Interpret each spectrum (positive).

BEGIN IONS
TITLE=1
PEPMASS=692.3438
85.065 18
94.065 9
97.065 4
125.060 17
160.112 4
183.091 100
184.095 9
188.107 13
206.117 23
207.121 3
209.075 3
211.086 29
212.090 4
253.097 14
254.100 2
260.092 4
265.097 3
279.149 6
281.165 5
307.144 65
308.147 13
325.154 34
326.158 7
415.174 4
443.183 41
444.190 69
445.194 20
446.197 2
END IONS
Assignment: Ion formula probably C40H46N5O6+.
Annotated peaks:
444.190: C26H26N3O4+
443.183: C26H25N3O4+•
325.154: C19H21N2O3+
307.144: C19H19N2O2+
281.165: C18H21N2O+
279.149: C18H19N2O+
260.092: C14H14NO4+
253.097: C15H13N2O2+
211.086: C13H11N2O+
206.117: C12H16NO2+
188.107: C12H14NO+
183.091: C12H11N2+
160.112: C11H14N+
125.060: C7H9O2+
97.065: C6H9O+
94.065: C6H8N+
85.065: C5H9O+

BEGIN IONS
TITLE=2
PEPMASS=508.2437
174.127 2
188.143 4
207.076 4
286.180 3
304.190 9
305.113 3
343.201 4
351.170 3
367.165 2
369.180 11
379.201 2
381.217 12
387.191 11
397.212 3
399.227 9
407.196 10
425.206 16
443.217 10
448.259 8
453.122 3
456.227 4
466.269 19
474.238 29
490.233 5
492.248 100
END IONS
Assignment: Likely formula C28H33N3O6 ([M+H]+, ion C28H34N3O6+).

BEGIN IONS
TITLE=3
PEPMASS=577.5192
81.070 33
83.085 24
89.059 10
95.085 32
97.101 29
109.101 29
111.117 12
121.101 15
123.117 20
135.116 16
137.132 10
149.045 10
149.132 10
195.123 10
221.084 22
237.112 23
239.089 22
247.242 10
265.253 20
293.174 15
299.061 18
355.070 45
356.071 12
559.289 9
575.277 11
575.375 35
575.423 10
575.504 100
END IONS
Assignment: The ion is C37H69O4+.

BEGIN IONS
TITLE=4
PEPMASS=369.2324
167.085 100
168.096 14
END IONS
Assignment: Tentatively Cinnarizine, C(=Cc1ccccc1)CN1CCN(C(c2ccccc2)c2ccccc2)CC1 (C26H28N2, [M+H]+). Likely class: Benzene and substituted derivatives.
Annotated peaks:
167.085: C13H11+
Ranked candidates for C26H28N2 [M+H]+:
Cinnarizine, C(=Cc1ccccc1)CN1CCN(C(c2ccccc2)c2ccccc2)CC1, p=0.67
1-(diphenylmethyl)-4-(3-phenylprop-1-enyl)piperazine, C(=CN1CCN(C(c2ccccc2)c2ccccc2)CC1)Cc1ccccc1, p=0.20
not listed, p=0.13

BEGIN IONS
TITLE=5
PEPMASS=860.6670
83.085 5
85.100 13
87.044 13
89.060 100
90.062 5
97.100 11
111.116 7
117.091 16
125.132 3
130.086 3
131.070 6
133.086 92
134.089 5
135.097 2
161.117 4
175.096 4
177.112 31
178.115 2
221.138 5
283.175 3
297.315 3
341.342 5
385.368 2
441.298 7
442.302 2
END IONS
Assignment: [M+NH4]+ of C44H90O14; a weak lead is CCCCCCCCCCCCCCCCCCOCCOCCOCCOCCOCCOCCOCCOCCOCCOCCOCCOCCOCCO or something close to it. Likely class: Organooxygen compounds.
Annotated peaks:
441.298: C28H41O4+
341.342: C22H45O2+
221.138: C10H21O5+
177.112: C8H17O4+
175.096: C8H15O4+
133.086: C6H13O3+
131.070: C6H11O3+
117.091: C6H13O2+
111.116: C8H15+
97.100: C7H13+
89.060: C4H9O2+
87.044: C4H7O2+
85.100: C6H13+
83.085: C6H11+
Ranked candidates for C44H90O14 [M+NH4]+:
CCCCCCCCCCCCCCCCCCOCCOCCOCCOCCOCCOCCOCCOCCOCCOCCOCCOCCOCCO, p=0.59
not listed, p=0.41

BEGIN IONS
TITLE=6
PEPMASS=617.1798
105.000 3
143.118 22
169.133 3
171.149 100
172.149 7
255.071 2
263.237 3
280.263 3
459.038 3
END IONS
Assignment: By mass alone: 171.149 C9H19N2O+, 143.118 C7H15N2O+.

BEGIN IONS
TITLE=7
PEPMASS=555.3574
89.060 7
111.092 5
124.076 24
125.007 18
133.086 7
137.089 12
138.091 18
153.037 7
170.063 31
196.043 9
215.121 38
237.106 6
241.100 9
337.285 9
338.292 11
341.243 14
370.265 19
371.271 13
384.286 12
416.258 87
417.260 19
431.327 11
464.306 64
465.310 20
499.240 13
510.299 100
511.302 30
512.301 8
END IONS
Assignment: Neutral losses: C2H7N to 510.299. By mass alone: 138.091 C8H12NO+, 133.086 C6H13O3+, 124.076 C7H10NO+, 111.092 C6H11N2+, 89.060 C4H9O2+.

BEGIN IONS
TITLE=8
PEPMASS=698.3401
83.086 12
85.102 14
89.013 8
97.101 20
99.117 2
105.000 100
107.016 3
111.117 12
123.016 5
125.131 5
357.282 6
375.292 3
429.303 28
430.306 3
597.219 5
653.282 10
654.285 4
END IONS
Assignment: Neutral losses: C2H7N to 653.282. By mass alone: 111.117 C8H15+, 97.101 C7H13+.

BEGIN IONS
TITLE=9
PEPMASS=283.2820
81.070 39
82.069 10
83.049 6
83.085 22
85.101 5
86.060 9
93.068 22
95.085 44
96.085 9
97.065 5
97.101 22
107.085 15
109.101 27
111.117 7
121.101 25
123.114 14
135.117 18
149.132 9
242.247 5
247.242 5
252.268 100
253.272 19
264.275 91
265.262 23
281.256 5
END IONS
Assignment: By mass alone: 83.085 C6H11+, 83.049 C5H7O+, 81.070 C6H9+.

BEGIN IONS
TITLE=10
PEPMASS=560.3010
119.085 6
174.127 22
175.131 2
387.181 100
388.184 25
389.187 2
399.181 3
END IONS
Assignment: Ion formula probably C35H38N5O2+.
Annotated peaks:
387.181: C23H23N4O2+
174.127: C12H16N+
119.085: C9H11+
Ranked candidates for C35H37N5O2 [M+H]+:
CC1C(c2cccc3ccccc23)=C(N2CCOCC2)C(=C=O)N1c1cncn1C1CCN(Cc2ccccc2)CC1, p=0.12
not listed, p=0.88

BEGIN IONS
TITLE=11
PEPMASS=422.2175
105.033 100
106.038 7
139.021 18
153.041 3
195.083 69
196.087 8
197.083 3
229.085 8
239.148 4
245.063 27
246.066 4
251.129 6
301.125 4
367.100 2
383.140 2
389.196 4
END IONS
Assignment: Candidate ion formulas, none certain: C23H36NO2S2+, score 0.55. If right, neutral C23H35NO2S2, [M+H]+. Under C23H36NO2S2+: assigned ions: 245.063 C14H13O2S+, 195.083 C11H15OS+, 139.021 C7H7OS+, 105.033 C7H5O+.

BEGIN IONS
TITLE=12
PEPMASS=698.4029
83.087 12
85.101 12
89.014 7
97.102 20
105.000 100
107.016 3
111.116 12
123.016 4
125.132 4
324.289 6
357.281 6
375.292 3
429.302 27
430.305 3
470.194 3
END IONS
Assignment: By mass alone: 111.116 C8H15+, 85.101 C6H13+.

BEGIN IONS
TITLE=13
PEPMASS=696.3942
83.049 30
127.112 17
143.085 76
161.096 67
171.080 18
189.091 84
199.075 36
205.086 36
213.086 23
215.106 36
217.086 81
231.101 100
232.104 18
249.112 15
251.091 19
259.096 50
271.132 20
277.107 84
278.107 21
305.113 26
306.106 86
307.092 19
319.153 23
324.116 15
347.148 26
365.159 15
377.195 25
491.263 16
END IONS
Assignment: [M+NH4]+ of C36H54O12; a weak lead is CC=C(C)C(=O)OC1C(C)=C2C(C1OC(=O)CCCCCCC)C(C)(OC(=O)CCC)CC(OC(=O)CCC)C1(O)C2OC(=O)C1(C)O or something close to it. Likely class: Carboxylic acids and derivatives.
Annotated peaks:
491.263: C27H39O8+
377.195: C21H29O6+
365.159: C19H25O7+
347.148: C19H23O6+
319.153: C18H23O5+
277.107: C15H17O5+
271.132: C17H19O3+
259.096: C15H15O4+
251.091: C13H15O5+
249.112: C14H17O4+
231.101: C14H15O3+
217.086: C13H13O3+
215.106: C14H15O2+
205.086: C12H13O3+
199.075: C13H11O2+
189.091: C12H13O2+
171.080: C12H11O+
161.096: C11H13O+
143.085: C11H11+
127.112: C8H15O+
83.049: C5H7O+
Ranked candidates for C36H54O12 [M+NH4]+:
CC=C(C)C(=O)OC1C(C)=C2C(C1OC(=O)CCCCCCC)C(C)(OC(=O)CCC)CC(OC(=O)CCC)C1(O)C2OC(=O)C1(C)O, p=0.13
CC=C(C)C(=O)OC1C(C)=C2C(C1OC(=O)CCCCCCCCC)C(C)(OC(C)=O)CC(OC(=O)CCC)C1(O)C2OC(=O)C1(C)O (in silico), p=0.04
not listed, p=0.83

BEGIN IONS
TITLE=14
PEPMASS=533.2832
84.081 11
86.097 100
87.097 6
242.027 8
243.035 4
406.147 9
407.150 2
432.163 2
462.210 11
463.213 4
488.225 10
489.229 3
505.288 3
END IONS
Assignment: By mass alone: 86.097 C5H12N+, 84.081 C5H10N+. Commonly read as 86.097 (leucine or isoleucine immonium), though other structures fit. Candidate ion formulas, none certain: C26H42N2NaO8+, score 0.44.

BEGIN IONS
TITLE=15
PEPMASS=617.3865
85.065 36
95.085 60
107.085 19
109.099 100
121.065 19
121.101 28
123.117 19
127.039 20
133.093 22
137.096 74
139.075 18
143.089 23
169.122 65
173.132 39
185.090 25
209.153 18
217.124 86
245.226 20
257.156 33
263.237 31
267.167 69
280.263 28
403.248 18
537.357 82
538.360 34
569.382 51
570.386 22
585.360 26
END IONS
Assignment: Ion formula probably C36H57O6S+.
Annotated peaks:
585.360: C35H53O5S+ loss of CH4O
569.382: C35H53O6+ loss of CH4S
537.357: C34H49O5+ loss of C2H8OS
403.248: C24H35O5+
263.237: C18H31O+
257.156: C14H25O2S+
245.226: C18H29+
209.153: C13H21O2+
173.132: C13H17+
169.122: C10H17O2+
143.089: C8H15S+
139.075: C8H11O2+
137.096: C9H13O+
127.039: C6H7O3+
123.117: C9H15+
121.101: C9H13+
121.065: C8H9O+
107.085: C8H11+
95.085: C7H11+
85.065: C5H9O+

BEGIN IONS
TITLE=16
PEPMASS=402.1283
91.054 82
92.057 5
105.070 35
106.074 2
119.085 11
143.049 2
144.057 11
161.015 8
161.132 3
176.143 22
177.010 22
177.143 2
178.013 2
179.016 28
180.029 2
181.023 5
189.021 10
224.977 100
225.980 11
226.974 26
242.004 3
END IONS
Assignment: Likely 5-chloro-N-(6-phenylhexyl)-1-naphthalenesulfonamide, O=S(=O)(NCCCCCCc1ccccc1)c1cccc2c(Cl)cccc12 (C22H24ClNO2S, [M+H]+). Likely class: Naphthalenes.
Annotated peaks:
224.977: C10H6ClO2S+ (piece *S(=O)(=O)c1cccc2c(Cl)cccc12)
179.016: C9H7O2S+
177.010: C10H6ClO+
176.143: C12H18N+ (piece *NCCCCCCc1ccccc1)
161.015: C10H6Cl+ (piece *c1cccc2c(Cl)cccc12)
144.057: C7H11ClN+
119.085: C9H11+ (piece *CCCc1ccccc1)
105.070: C8H9+ (piece *CCc1ccccc1)
91.054: C7H7+ benzyl/tropylium
Ranked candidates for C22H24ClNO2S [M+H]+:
5-chloro-N-(6-phenylhexyl)-1-naphthalenesulfonamide, O=S(=O)(NCCCCCCc1ccccc1)c1cccc2c(Cl)cccc12, p=0.83
not listed, p=0.17

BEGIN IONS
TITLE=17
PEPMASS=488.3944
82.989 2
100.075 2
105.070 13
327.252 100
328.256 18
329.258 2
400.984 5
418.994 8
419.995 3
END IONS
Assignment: Ion formula probably C27H54NO6+.
Annotated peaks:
327.252: C19H35O4+
105.070: C8H9+

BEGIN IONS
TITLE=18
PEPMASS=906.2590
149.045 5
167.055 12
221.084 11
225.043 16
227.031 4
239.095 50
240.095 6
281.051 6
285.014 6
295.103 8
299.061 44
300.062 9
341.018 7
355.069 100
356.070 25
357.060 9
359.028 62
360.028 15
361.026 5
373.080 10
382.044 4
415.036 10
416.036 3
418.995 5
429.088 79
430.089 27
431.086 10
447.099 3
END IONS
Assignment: Likely siloxane background ion.

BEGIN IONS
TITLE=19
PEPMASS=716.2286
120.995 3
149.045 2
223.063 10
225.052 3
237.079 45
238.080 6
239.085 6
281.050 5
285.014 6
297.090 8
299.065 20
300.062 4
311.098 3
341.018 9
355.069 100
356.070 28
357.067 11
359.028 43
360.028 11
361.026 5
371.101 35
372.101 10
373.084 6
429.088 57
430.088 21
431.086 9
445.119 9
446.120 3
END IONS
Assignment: Likely siloxane background ion.
